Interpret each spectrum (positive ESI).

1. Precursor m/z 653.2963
4–15 %: 405.2069 406.2142 421.2379 594.2838 621.2706 [C36H37N4O6+ loss of CH4O] | 15–50 %: 465.2281 503.2438 535.2700 579.2594 [C34H35N4O5+ loss of C3H6O2] | > 50 %: 653.2962 [precursor]
-> C37H41N4O7+; most likely C37H40N4O7 as [M+H]+. No structure assigned. Estimated probability 0.76. CE 27.5.

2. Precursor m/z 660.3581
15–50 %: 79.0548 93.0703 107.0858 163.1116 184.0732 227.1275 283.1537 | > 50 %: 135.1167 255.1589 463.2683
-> Tentative formulas, best first: C32H54NO13+, score 0.65. Under C32H54NO13+: main product ions: 463.2683 C26H39O7+, 283.1537 C15H23O5+, 255.1589 C14H23O4+, 227.1275 C12H19O4+, 163.1116 C11H15O+, 135.1167 C10H15+, 107.0858 C8H11+, 93.0703 C7H9+, 79.0548 C6H7+. CE 27.5.

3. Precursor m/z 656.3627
15–50 %: 55.0550 [C4H7+] 67.0549 [C5H7+] 81.0704 [C6H9+] 97.1015 [C7H13+] 117.0700 [C9H9+] 125.0961 [C8H13O+] 131.0854 [C10H11+] 215.1428 [C15H19O+] 441.2631 | > 50 %: 459.2735 [C27H39O6+ loss of C6H15NO6]
-> C33H54NO12+; most likely C33H50O12 as [M+NH4]+. No structure assigned. Estimated probability 0.81. CE 27.5.

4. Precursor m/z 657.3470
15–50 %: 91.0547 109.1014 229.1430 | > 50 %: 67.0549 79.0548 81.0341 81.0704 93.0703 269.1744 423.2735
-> Tentative formulas, best first: C33H53O13+, score 0.78. If right, neutral C33H52O13, [M+H]+. Under C33H53O13+: assigned ions: 423.2735 C24H39O6+, 269.1744 C15H25O4+, 229.1430 C12H21O4+, 109.1014 C8H13+, 93.0703 C7H9+, 91.0547 C7H7+, 81.0704 C6H9+, 81.0341 C5H5O+, 79.0548 C6H7+, 67.0549 C5H7+. CE 27.5.

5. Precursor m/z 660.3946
4–15 %: 79.0548 [C6H7+] 91.0547 [C7H7+] 107.0858 [C8H11+] 149.1323 [C11H17+] 445.2947 | 15–50 %: 67.0550 [C5H7+] 81.0704 [C6H9+] 93.0703 [C7H9+] 269.1744 [C15H25O4+] | > 50 %: 463.3051 [C27H43O6+ loss of C6H15NO6]
-> C33H58NO12+; most likely C33H54O12 as [M+NH4]+. No structure assigned. Estimated probability 0.81. CE 27.5.

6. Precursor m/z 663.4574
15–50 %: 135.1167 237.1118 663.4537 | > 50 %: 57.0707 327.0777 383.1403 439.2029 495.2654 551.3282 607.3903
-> Small ions: 135.1167 C10H15+. CE 27.5.

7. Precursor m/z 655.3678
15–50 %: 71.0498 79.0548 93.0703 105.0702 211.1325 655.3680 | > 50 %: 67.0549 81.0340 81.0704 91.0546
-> Tentative formulas, best first: C34H55O12+, score 0.66. If right, neutral C34H54O12, [M+H]+. Under C34H55O12+: peaks explained: 211.1325 C12H19O3+, 105.0702 C8H9+, 93.0703 C7H9+, 91.0546 C7H7+, 81.0704 C6H9+, 81.0340 C5H5O+, 79.0548 C6H7+, 71.0498 C4H7O+, 67.0549 C5H7+. CE 27.5.

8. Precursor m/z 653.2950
4–15 %: 407.2250 433.2085 [C21H29N4O6+] 434.2116 [C30H28NO2+] 435.2182 462.2033 [C26H28N3O5+ loss of C11H13NO2] 463.2118 521.2554 [C32H33N4O3+ loss of C5H8O4] | 15–50 %: 549.2493 [C33H33N4O4+ loss of C4H8O3] 609.2700 [C35H37N4O6+ loss of C2H4O] | > 50 %: 653.2960 [precursor]
-> Tentative composition C37H41N4O7+. Estimated probability 0.63. CE 27.5.

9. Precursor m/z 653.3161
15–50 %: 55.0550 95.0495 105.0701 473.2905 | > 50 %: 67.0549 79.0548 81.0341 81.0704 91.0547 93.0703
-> Tentative formulas, best first: C33H49O13+, score 0.69. If right, neutral C33H48O13, [M+H]+. Under C33H49O13+: main product ions: 473.2905 C28H41O6+, 105.0701 C8H9+, 95.0495 C6H7O+, 93.0703 C7H9+, 91.0547 C7H7+, 81.0704 C6H9+, 81.0341 C5H5O+, 79.0548 C6H7+, 67.0549 C5H7+, 55.0550 C4H7+. CE 27.5.

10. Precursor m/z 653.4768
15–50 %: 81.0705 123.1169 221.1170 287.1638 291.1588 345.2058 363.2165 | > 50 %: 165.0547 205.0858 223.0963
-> Tentative formulas, best first: C41H65O6+, score 0.71. If right, neutral C41H64O6, [M+H]+. Under C41H65O6+: fragments: 363.2165 C21H31O5+, 345.2058 C21H29O4+, 291.1588 C17H23O4+, 287.1638 C18H23O3+, 223.0963 C12H15O4+, 221.1170 C13H17O3+, 205.0858 C12H13O3+, 165.0547 C9H9O3+, 123.1169 C9H15+, 81.0705 C6H9+. CE 27.5.

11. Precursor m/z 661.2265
4–15 %: 137.0596 [C8H9O2+] 145.0646 [C10H9O+] 167.0703 [C9H11O3+] | 15–50 %: 123.0441 [C7H7O2+] 139.0388 [C7H7O3+] 147.0439 [C9H7O2+] 181.0493 [C9H9O4+] | > 50 %: 151.0388 [C8H7O3+] 303.0858 [C16H15O6+] 359.1483 [C20H23O6+]
-> Tentative composition C36H37O12+. Estimated probability 0.72. CE 27.5.

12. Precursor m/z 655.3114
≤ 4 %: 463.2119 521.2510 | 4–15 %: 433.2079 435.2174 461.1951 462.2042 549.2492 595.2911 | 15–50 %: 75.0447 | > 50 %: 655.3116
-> Precursor loses C2H4O2 to 595.2911. Small ions: 75.0447 C3H7O2+. CE 27.5.

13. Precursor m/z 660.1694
4–15 %: 179.0159 [C9H7O2S+] 199.0711 [C8H11N2O4+] 211.0710 [C9H11N2O4+] 393.0744 [C17H17N2O7S+] 585.1379 [C24H29N2O13S+ loss of C2H5NO2] | 15–50 %: 70.0294 [C3H4NO+] 195.0109 [C9H7O3S+] 264.0322 660.1698 [precursor] | > 50 %: 145.0606 [C5H9N2O3+]
-> C26H34N3O15S+; most likely C26H33N3O15S as [M+H]+. No structure assigned. Likely class: Carboxylic acids and derivatives. Estimated probability 0.86. CE 27.5.

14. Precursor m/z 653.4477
4–15 %: 58.0659 [C3H8N+] 228.1593 [C12H22NO3+] 285.2170 [C15H29N2O3+] 313.2475 341.2431 [C18H33N2O4+] 472.3378 [C24H46N3O6+ loss of C10H15NO2] 653.4476 [precursor] | 15–50 %: 86.0969 [C5H12N+] 625.4526 [C33H61N4O7+ loss of CO] | > 50 %: 100.1124 [C6H14N+]
-> Tentatively Sporidesmolide II, CCC(C)C1N=C(O)C(C(C)C)OC(=O)C(CC(C)C)N(C)C(=O)C(C(C)C)N=C(O)C(C(C)C)OC(=O)C(CC(C)C)N=C1O or a related isomer (C34H60N4O8, [M+H]+). Likely class: Peptidomimetics. Estimated probability 0.61. CE 27.5.
Chance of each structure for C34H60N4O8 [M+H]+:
- Sporidesmolide II, CCC(C)C1N=C(O)C(C(C)C)OC(=O)C(CC(C)C)N(C)C(=O)C(C(C)C)N=C(O)C(C(C)C)OC(=O)C(CC(C)C)N=C1O (61%)
- CC(C)CC1NC(=O)C(C(C)C)NC(=O)C(C(C)C)OC(=O)C(CC(C)C)N(C)C(=O)C(C(C)C)NC(=O)C(CC(C)C)OC1=O (8%)
- other (31%)

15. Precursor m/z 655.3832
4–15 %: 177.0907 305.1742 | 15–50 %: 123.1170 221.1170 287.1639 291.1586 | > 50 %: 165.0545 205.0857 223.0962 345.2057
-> Tentative formulas, best first: C38H55O9+, score 0.73. If right, neutral C38H54O9, [M+H]+. Under C38H55O9+: assigned ions: 345.2057 C21H29O4+, 305.1742 C18H25O4+, 291.1586 C17H23O4+, 287.1639 C18H23O3+, 223.0962 C12H15O4+, 221.1170 C13H17O3+, 205.0857 C12H13O3+, 177.0907 C11H13O2+, 165.0545 C9H9O3+, 123.1170 C9H15+. CE 27.5.

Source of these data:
Source given for the study: Hypericum longistylum
Mass spectrometer: Q Exactive
Data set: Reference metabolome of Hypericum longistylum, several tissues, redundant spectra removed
